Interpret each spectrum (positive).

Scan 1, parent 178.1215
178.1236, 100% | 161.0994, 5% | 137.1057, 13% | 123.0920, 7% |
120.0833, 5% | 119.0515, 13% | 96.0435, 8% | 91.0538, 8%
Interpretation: Best ion formula, uncertain: C11H16NO+. A better scan would help confirm this. Retention 569 s.

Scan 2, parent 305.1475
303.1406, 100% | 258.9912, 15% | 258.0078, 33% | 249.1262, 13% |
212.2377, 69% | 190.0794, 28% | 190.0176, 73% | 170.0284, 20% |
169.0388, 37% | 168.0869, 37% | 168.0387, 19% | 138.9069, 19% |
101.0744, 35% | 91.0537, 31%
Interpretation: Best ion formula, uncertain: C14H22N2NaO4+. A better scan would help confirm this. Retention 621 s.

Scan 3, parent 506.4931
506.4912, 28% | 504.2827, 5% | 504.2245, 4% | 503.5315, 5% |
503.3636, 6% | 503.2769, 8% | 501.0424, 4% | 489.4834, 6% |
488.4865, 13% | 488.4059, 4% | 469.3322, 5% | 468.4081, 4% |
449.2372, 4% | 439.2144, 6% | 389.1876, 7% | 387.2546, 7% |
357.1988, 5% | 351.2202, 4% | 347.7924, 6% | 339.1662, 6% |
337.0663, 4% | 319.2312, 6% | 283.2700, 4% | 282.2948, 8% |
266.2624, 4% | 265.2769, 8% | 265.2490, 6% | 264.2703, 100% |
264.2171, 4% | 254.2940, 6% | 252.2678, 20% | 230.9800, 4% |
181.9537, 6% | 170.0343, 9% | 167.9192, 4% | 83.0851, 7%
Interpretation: Best ion formula, uncertain: C33H64NO2+. Retention 572 s.

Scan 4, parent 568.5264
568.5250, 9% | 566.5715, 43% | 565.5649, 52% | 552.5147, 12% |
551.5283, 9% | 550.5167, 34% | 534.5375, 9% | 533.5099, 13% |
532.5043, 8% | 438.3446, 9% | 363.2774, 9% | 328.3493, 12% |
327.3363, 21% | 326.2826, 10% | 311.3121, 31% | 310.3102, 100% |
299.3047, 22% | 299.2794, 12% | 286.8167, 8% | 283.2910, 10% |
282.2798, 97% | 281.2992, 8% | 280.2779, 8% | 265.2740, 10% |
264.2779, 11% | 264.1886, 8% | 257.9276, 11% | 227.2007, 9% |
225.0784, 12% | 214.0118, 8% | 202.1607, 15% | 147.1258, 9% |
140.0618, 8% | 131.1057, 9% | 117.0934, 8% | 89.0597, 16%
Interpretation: The ion is C35H70NO4+. A better scan would help confirm this. Retention 568 s.

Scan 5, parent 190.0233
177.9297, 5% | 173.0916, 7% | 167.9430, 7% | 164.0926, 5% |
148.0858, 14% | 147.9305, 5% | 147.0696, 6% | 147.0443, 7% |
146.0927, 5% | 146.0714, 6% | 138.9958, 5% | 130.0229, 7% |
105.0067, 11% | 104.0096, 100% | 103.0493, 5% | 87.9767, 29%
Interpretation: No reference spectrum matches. Formula: undetermined. Retention 605 s.

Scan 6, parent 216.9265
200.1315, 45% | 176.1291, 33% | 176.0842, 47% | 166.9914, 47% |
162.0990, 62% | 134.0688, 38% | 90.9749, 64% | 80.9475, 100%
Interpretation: Likely inorganic or metal-containing ion. A better scan would help confirm this. Retention 606 s.

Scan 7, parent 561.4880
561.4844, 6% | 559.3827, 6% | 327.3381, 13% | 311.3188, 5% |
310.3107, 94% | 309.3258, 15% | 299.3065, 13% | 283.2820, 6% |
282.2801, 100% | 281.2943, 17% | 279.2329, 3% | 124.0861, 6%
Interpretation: Best ion formula, uncertain: C36H65O4+. A better scan would help confirm this. Some main peaks are unassigned, so the spectrum may be mixed. Retention 550 s.

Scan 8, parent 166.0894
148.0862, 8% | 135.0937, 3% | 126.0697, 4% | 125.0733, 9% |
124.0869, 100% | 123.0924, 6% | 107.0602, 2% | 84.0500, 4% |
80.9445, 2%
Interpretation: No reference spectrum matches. Formula: undetermined. Retention 620 s.

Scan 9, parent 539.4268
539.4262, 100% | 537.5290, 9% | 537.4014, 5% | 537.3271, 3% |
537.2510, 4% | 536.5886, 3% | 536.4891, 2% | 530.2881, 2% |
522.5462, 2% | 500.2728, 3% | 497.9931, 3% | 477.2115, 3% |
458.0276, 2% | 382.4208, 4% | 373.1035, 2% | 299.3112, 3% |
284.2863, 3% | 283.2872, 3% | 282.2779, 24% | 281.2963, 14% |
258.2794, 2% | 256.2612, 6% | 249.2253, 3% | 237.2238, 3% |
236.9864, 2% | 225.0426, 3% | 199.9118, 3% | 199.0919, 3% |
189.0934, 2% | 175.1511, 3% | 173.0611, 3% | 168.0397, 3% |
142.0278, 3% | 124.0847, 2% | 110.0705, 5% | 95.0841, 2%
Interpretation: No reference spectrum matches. Formula: undetermined. Low-mass fragments fit 168.0397 C6H6N3O3+, 110.0705 C5H8N3+. Retention 552 s.

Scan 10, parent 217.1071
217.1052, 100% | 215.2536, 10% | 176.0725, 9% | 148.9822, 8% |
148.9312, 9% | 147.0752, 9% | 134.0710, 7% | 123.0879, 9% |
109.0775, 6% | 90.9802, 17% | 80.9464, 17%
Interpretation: Likely inorganic or metal-containing ion. A better scan would help confirm this. Retention 630 s.

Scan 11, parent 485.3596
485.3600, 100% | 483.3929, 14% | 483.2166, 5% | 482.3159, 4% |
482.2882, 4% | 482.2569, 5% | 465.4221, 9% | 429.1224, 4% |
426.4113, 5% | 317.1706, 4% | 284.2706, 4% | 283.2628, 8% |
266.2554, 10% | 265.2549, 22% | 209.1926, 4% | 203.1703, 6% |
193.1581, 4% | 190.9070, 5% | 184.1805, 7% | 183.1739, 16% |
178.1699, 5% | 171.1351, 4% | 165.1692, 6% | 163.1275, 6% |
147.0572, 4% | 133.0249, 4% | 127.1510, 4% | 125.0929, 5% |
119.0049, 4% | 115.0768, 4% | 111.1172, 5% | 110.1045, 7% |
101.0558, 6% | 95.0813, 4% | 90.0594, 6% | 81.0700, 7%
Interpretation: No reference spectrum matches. Formula: undetermined. Low-mass fragments fit 111.1172 C8H15+, 81.0700 C6H9+. Retention 580 s.

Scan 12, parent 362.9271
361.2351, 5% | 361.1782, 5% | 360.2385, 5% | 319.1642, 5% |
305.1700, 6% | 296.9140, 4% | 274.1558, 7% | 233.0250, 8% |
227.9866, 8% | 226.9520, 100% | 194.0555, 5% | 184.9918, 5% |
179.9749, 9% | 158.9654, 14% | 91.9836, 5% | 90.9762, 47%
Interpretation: Likely inorganic or metal-containing ion. Retention 628 s.

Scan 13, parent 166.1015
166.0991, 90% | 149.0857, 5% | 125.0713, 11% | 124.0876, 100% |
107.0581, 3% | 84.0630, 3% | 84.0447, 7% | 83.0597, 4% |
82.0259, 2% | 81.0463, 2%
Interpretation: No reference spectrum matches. Formula: undetermined. Retention 623 s.

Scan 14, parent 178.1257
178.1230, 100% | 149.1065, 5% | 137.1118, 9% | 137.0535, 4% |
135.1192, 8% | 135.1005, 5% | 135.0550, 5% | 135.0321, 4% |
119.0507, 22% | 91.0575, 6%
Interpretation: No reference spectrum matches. Formula: undetermined. Losses from the precursor: HNCO to 135.1192. Retention 593 s.

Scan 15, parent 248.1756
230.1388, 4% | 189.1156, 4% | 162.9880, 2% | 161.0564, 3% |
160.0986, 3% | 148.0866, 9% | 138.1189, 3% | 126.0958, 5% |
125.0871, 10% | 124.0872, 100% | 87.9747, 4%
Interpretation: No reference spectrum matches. Tentative formulas, best first: C14H22N3O+ (score 0.57, explains 54%). If right, neutral C14H21N3O, [M+H]+. Assuming C14H22N3O+: assigned ions: 148.0866 C8H10N3+, 124.0872 C6H10N3+. Retention 614 s.

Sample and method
Organism or sample type: Homo sapiens
MS platform: maXis impact HD
Preparation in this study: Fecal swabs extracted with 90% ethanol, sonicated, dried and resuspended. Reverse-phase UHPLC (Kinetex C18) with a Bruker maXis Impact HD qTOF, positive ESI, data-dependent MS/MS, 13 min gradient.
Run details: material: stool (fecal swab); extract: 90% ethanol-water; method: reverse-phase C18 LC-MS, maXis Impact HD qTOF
Dataset: American Gut Phase 1 - Metabolomics
MassIVE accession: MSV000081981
